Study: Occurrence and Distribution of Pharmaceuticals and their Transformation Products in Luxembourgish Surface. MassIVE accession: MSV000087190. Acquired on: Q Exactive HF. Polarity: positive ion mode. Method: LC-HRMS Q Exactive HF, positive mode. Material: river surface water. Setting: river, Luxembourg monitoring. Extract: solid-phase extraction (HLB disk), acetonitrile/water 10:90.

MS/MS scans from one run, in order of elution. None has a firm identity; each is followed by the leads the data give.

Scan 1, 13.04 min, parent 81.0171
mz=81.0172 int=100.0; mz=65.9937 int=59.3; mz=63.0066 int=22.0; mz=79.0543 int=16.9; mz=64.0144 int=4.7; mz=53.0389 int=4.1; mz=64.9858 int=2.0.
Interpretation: Precursor loses H2O to 63.0066.

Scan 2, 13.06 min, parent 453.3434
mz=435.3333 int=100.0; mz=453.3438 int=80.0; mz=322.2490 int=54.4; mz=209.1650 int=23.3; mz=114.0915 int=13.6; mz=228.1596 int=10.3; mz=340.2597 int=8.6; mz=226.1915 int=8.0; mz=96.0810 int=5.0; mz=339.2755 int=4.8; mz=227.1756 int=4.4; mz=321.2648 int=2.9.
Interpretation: Precursor loses H2O to 435.3333. [M+H]+ of C24H44N4O4; best candidate, uncertain: O=C1CCCCCNC(=O)CCCCCNC(=O)CCCCCNC(=O)CCCCCN1.
Structure candidates for C24H44N4O4 [M+H]+, most likely first: O=C1CCCCCNC(=O)CCCCCNC(=O)CCCCCNC(=O)CCCCCN1: 64%; not listed: 36%

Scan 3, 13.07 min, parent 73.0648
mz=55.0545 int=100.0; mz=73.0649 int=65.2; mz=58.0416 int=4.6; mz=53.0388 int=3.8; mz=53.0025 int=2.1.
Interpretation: Precursor loses H2O to 55.0545. C4H9O+; most likely C4H8O as [M+H]+. No structure assigned. Class: Organooxygen compounds.
Structure candidates for C4H8O [M+H]+, most likely first: Butanone, CCC(C)=O: 47%; 2-methylpropanal, CC(C)C=O: 11%; not listed: 42%

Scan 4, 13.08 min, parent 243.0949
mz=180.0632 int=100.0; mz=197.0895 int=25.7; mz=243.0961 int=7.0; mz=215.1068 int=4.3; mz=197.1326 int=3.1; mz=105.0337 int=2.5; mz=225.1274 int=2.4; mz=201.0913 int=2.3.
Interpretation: Precursor loses CH2O2 to 197.0895. Tentative composition C8H14F3N2O3+. Class: Carboxylic acids and derivatives. This scan alone may not settle the call.
Structure candidates for C8H13F3N2O3 [M+H]+, most likely first: N(6)-trifluoroacetyl-lysine, NC(CCCCNC(=O)C(F)(F)F)C(=O)O: 28%; not listed: 72%

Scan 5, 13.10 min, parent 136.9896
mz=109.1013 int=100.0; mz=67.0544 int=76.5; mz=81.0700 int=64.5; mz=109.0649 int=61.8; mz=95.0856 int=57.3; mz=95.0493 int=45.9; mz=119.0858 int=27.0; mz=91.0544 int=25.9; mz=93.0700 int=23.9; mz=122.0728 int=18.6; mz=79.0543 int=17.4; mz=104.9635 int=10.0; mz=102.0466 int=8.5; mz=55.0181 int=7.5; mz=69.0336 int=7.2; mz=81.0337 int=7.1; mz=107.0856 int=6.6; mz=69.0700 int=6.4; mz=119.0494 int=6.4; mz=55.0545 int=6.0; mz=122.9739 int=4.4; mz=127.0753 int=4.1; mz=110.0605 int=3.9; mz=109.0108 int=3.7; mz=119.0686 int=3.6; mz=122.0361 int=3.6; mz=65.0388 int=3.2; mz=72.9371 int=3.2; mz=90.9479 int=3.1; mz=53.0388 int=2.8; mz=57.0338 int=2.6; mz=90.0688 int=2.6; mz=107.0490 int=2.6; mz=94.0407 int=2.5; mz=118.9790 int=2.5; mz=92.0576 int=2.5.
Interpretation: Small ions: 55.0181 C3H3O+.

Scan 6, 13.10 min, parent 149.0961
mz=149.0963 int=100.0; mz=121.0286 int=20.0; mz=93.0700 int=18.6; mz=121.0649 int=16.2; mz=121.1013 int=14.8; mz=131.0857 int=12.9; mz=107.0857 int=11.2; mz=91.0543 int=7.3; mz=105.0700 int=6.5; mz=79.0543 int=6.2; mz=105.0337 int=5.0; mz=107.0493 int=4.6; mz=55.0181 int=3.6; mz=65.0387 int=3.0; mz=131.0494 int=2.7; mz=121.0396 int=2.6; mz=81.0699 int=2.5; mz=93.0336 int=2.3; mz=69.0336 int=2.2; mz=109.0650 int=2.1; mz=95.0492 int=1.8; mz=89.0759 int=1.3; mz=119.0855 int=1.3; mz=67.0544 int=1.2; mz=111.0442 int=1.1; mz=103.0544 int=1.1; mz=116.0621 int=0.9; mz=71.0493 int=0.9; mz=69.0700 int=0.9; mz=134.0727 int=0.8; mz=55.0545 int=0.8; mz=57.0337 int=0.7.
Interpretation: Precursor loses H2O to 131.0857, CO to 121.1013, C2H4 to 121.0649, C2H2O to 107.0857. The ion is C10H13O+.

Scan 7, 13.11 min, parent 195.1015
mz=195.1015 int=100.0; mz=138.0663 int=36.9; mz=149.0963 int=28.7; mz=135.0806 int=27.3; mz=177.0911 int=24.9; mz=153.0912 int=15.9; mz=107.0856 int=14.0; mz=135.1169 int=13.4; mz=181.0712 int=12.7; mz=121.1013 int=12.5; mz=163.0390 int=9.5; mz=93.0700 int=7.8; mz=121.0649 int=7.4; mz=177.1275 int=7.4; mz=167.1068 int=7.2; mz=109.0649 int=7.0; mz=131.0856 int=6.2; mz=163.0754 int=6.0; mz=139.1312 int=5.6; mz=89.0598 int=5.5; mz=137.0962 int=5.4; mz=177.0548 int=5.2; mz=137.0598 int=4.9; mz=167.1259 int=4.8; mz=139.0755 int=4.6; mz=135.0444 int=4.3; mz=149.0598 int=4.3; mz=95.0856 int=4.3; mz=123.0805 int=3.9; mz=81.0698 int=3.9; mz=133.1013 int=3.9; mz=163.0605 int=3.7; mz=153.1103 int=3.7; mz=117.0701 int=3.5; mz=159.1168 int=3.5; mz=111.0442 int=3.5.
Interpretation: Precursor loses H2O to 177.0911, C2H2O to 153.0912, CH2O2 to 149.0963, C2H4O2 to 135.0806. C11H15O3+; most likely C11H14O3 as [M+H]+. No structure assigned.

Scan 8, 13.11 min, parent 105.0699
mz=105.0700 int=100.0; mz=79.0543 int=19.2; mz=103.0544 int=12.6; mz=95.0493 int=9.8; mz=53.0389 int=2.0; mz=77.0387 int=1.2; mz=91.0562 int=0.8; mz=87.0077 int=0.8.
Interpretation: Fragments: 79.0543 C6H7+, 77.0387 C6H5+, 53.0389 C4H5+. The ion is C8H9+.

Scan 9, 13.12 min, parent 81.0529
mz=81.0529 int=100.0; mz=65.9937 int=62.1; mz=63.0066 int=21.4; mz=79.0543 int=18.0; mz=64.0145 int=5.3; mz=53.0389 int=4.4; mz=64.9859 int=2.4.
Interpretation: Tentative composition C5H6N+. The selected precursor is its M+1 isotope peak.

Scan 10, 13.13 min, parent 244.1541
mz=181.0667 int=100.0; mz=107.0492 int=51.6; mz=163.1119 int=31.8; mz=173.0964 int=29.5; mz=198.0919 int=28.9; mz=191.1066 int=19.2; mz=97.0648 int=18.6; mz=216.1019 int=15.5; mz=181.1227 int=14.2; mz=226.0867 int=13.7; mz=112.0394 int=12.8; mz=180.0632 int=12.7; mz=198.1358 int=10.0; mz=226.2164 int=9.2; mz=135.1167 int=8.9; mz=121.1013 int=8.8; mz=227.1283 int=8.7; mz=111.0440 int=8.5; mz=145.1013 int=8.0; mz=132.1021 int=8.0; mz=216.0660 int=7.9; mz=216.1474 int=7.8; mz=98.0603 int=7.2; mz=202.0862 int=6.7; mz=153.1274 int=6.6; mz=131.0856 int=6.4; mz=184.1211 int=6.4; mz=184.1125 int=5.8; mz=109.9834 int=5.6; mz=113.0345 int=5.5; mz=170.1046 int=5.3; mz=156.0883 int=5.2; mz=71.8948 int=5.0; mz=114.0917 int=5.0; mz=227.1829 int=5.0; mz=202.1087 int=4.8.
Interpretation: Main product ions: 173.0964 C12H13O+, 163.1119 C11H15O+, 107.0492 C7H7O+. Tentative composition C12H22NO4+.

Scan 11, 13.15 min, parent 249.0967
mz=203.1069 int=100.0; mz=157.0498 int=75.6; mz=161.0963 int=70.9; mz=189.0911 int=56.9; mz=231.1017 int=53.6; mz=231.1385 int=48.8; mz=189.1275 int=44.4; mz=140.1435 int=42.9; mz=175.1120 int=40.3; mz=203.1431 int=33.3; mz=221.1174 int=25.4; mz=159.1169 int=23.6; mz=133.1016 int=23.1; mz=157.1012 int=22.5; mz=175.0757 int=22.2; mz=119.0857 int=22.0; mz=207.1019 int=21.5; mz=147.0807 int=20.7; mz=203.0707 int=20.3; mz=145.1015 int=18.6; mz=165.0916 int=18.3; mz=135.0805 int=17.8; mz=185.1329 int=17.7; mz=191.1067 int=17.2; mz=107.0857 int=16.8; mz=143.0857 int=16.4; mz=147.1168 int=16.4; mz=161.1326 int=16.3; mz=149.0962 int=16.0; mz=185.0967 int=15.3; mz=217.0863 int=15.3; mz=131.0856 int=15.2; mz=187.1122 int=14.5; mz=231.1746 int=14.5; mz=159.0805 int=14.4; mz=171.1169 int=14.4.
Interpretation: Tentative composition C10H17O7+. This ion alone may not settle the call. Some main peaks are unassigned, so the spectrum may be mixed.

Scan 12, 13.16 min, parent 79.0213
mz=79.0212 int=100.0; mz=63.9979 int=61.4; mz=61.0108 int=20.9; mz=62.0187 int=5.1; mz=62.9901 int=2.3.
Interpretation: Precursor loses H2O to 61.0108. Best structure, with high confidence: Dimethyl sulfoxide, C[S+](C)[O-] (C2H6OS, [M+H]+).
Structure candidates for C2H6OS [M+H]+, most likely first: Dimethyl sulfoxide, C[S+](C)[O-]: 90%; not listed: 10%

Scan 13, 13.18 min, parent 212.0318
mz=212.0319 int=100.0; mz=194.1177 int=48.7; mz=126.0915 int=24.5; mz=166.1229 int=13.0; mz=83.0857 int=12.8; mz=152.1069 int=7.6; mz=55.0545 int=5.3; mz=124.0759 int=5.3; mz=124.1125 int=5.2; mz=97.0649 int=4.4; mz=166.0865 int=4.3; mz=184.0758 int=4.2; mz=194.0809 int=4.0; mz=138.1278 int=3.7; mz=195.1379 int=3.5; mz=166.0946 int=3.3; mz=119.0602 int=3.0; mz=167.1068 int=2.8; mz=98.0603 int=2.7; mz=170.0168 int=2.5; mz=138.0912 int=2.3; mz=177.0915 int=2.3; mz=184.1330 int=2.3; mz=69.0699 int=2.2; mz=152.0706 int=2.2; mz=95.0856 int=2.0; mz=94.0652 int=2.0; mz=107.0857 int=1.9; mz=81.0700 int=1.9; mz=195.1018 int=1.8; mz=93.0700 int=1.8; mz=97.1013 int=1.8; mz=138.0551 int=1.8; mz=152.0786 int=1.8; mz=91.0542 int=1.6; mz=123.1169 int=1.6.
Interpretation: Small ions: 98.0603 C5H8NO+, 55.0545 C4H7+.

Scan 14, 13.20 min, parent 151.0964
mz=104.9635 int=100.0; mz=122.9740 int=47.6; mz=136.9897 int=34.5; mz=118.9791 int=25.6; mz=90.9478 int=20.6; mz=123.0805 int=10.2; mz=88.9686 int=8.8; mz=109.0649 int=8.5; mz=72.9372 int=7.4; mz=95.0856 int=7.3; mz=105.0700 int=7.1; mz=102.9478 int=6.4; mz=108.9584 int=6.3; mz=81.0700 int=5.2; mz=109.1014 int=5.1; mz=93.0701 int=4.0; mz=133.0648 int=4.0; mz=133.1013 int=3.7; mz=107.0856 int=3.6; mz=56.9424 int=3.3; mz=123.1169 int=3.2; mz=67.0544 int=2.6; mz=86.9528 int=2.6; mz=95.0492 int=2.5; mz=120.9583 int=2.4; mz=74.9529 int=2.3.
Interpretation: C6H15O4+; most likely C6H14O4 as [M+H]+. No structure assigned. Some main peaks are unassigned, so the spectrum may be mixed.

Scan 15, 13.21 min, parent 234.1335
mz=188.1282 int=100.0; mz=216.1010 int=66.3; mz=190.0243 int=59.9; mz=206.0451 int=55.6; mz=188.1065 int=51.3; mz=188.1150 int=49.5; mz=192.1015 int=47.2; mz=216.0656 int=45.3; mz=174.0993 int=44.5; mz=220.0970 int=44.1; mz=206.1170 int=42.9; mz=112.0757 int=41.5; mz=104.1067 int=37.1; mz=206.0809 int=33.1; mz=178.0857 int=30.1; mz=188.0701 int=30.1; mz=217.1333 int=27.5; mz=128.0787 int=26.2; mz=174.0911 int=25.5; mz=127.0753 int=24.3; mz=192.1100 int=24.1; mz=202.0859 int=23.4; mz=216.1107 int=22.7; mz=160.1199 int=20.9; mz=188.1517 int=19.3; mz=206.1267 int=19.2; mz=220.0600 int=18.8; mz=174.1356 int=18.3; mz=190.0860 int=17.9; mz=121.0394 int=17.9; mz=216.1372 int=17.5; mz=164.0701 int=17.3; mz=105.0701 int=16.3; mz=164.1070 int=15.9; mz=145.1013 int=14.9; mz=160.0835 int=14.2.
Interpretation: Precursor loses CH2O2 to 188.1282. Tentative composition C10H20NO5+.

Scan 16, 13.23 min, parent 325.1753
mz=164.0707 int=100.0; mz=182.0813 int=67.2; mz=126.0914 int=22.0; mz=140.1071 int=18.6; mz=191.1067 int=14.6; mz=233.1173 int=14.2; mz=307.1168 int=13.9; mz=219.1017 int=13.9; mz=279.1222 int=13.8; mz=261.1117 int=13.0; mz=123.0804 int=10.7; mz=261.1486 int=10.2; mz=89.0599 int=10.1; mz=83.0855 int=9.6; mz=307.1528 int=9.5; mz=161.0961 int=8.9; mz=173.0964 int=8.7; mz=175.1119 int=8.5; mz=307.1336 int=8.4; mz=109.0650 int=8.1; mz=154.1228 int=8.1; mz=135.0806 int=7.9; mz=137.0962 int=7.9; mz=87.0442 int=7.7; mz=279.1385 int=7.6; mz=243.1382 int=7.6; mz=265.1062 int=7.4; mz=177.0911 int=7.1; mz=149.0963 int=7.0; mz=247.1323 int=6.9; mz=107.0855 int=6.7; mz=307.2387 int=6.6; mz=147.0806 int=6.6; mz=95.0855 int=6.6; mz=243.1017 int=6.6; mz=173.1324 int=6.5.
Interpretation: Tentative composition C16H25N2O5+. This scan alone may not settle the call.
